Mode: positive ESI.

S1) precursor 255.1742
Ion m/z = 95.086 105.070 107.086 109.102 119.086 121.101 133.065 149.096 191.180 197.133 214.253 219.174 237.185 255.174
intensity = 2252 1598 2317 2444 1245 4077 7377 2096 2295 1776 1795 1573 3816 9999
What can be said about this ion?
Best ion formula, uncertain: C18H23O+. Estimated probability 0.89. Retention time: 555 s.
Peak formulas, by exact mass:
  m/z 255.174 precursor
  m/z 197.133 C15H17+
  m/z 149.096 C10H13O+
  m/z 133.065 C9H9O+
  m/z 121.101 C9H13+
  m/z 119.086 C9H11+
  m/z 109.102 C8H13+
  m/z 107.086 C8H11+
  m/z 105.070 C8H9+
  m/z 95.086 C7H11+

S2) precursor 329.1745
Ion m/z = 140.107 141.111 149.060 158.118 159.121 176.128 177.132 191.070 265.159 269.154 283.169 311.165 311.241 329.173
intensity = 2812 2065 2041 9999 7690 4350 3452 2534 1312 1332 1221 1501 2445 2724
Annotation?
Ion formula C20H25O4+; adduct and structure open. This scan alone may not settle the call. Much of the strong signal is not assigned to this ion. Retention time: 537 s.

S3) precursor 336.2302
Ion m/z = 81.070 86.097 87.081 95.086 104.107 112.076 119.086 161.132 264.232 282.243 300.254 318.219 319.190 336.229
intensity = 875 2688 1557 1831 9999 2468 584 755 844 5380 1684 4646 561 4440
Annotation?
Losses from the precursor: H2O to 318.219, HCl to 300.254. By mass alone: 161.132 C12H17+, 119.086 C9H11+, 112.076 C6H10NO+, 104.107 C5H14NO+, 95.086 C7H11+, 87.081 C5H11O+, 86.097 C5H12N+, 81.070 C6H9+. No confident formula. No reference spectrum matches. Retention time: 522 s.

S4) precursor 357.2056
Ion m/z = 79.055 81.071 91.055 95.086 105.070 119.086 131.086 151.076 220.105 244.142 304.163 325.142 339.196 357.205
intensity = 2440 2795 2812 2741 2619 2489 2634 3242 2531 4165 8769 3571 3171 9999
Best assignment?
Best ion formula, uncertain: C22H29O4+. Estimated probability 0.79. Retention time: 529 s.
Peak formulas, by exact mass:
  m/z 357.205 precursor
  m/z 339.196 C22H27O3+
  m/z 151.076 C9H11O2+
  m/z 131.086 C10H11+
  m/z 119.086 C9H11+
  m/z 105.070 C8H9+
  m/z 95.086 C7H11+
  m/z 91.055 C7H7+
  m/z 81.071 C6H9+
  m/z 79.055 C6H7+

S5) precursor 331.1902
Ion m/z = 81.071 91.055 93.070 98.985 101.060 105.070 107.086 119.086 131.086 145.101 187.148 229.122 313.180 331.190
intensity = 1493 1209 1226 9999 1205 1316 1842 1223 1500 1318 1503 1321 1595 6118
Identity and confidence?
Ion formula C20H27O4+; adduct and structure open. Estimated probability 0.99. Retention time: 556 s.
Peak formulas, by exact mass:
  m/z 331.190 precursor
  m/z 313.180 C20H25O3+
  m/z 229.122 C15H17O2+
  m/z 187.148 C14H19+
  m/z 145.101 C11H13+
  m/z 131.086 C10H11+
  m/z 119.086 C9H11+
  m/z 107.086 C8H11+
  m/z 105.070 C8H9+
  m/z 101.060 C5H9O2+
  m/z 93.070 C7H9+
  m/z 91.055 C7H7+
  m/z 81.071 C6H9+

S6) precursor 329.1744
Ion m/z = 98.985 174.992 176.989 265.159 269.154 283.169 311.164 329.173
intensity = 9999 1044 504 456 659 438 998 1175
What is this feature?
Ion formula C20H25O4+; adduct and structure open. This scan alone may not settle the call. Much of the strong signal is not assigned to this ion. Retention time: 554 s.

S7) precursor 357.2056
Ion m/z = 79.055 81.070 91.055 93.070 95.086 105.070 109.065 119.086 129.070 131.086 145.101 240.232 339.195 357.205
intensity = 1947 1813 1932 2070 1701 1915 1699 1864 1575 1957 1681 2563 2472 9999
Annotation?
Ion formula C22H29O4+; adduct and structure open. This scan alone may not settle the call. Estimated probability 0.96. Retention time: 545 s.
Peak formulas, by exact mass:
  m/z 357.205 precursor
  m/z 339.195 C22H27O3+
  m/z 145.101 C11H13+
  m/z 131.086 C10H11+
  m/z 129.070 C10H9+
  m/z 119.086 C9H11+
  m/z 109.065 C7H9O+
  m/z 105.070 C8H9+
  m/z 95.086 C7H11+
  m/z 93.070 C7H9+
  m/z 91.055 C7H7+
  m/z 81.070 C6H9+
  m/z 79.055 C6H7+

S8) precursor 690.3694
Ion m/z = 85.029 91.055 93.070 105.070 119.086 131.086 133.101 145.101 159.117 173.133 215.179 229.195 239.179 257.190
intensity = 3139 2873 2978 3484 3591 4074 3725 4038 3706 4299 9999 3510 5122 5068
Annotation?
Best ion formula, uncertain: C33H56NO14+. Retention time: 544 s.
Peak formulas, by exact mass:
  m/z 257.190 C18H25O+
  m/z 239.179 C18H23+
  m/z 229.195 C17H25+
  m/z 215.179 C16H23+
  m/z 173.133 C13H17+
  m/z 159.117 C12H15+
  m/z 145.101 C11H13+
  m/z 133.101 C10H13+
  m/z 131.086 C10H11+
  m/z 119.086 C9H11+
  m/z 105.070 C8H9+
  m/z 93.070 C7H9+
  m/z 91.055 C7H7+
  m/z 85.029 C4H5O2+

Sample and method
Organism listed for the study: Lingulodinium
Mass spectrometer: Q Exactive
Preparation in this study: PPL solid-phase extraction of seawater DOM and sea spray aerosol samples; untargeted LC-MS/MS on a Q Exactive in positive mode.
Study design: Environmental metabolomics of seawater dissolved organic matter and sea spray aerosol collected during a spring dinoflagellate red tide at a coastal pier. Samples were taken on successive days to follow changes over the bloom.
Material: seawater dissolved organic matter (PPL extracted)
Setting: coastal pier, red tide bloom
Method: positive mode
Project: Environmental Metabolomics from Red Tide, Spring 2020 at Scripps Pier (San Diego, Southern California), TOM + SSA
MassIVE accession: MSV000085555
